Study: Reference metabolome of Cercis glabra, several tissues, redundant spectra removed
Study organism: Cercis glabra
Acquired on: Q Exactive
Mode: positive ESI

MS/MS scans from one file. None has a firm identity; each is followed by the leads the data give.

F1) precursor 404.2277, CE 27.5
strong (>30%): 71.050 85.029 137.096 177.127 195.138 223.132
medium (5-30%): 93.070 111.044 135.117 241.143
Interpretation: Ion C19H34NO8+, likely [M+NH4]+ of C19H30O8; structure open. Estimated probability 0.80.
Structure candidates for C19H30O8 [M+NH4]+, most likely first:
Sonchuionoside C, CC(=O)C=CC1=C(C)C(O)C(OC2OC(CO)C(O)C(O)C2O)CC1(C)C (0.15)
CC1=C(O)C(=O)CC(C)(C)C1C=CC(C)OC1OC(CO)C(O)C(O)C1O (0.03)
something else (0.82)
Peaks:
71.050: C4H7O+
85.029: C4H5O2+
93.070: C7H9+
111.044: C6H7O2+
135.117: C10H15+
137.096: C9H13O+
177.127: C12H17O+
195.138: C12H19O2+
223.132: C13H19O3+
241.143: C13H21O4+

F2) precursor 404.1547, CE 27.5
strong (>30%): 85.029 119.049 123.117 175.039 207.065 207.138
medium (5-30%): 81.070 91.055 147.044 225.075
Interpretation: [M+NH4]+ of C17H22O10; a weak lead is Sinapic acid O-glucoside, COc1cc(C=CC(=O)O)cc(OC)c1OC1OC(CO)C(O)C(O)C1O or something close to it. Estimated probability 0.52.
Structure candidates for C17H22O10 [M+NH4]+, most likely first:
Sinapic acid O-glucoside, COc1cc(C=CC(=O)O)cc(OC)c1OC1OC(CO)C(O)C(O)C1O (0.25)
Sinapoylhexoside, COc1cc(C=CC(=O)OC2OC(CO)C(O)C(O)C2O)cc(OC)c1O (0.24)
something else (0.51)
Peaks:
81.070: C6H9+
85.029: C4H5O2+
91.055: C7H7+
119.049: C8H7O+
123.117: C9H15+
147.044: C9H7O2+
175.039: C10H7O3+
207.065: C11H11O4+
207.138: C13H19O2+
225.075: C11H13O5+

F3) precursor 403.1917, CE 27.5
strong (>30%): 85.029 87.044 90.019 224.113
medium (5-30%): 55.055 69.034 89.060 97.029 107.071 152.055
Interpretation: Tentative formulas, best first: C14H31N2O11+ (100% of fragment height). If C14H31N2O11+: fragments: 224.113 C8H18NO6+, 152.055 C4H10NO5+, 107.071 C4H11O3+, 97.029 C5H5O2+, 90.019 C2H4NO3+, 89.060 C4H9O2+, 87.044 C4H7O2+, 85.029 C4H5O2+, 69.034 C4H5O+, 55.055 C4H7+.
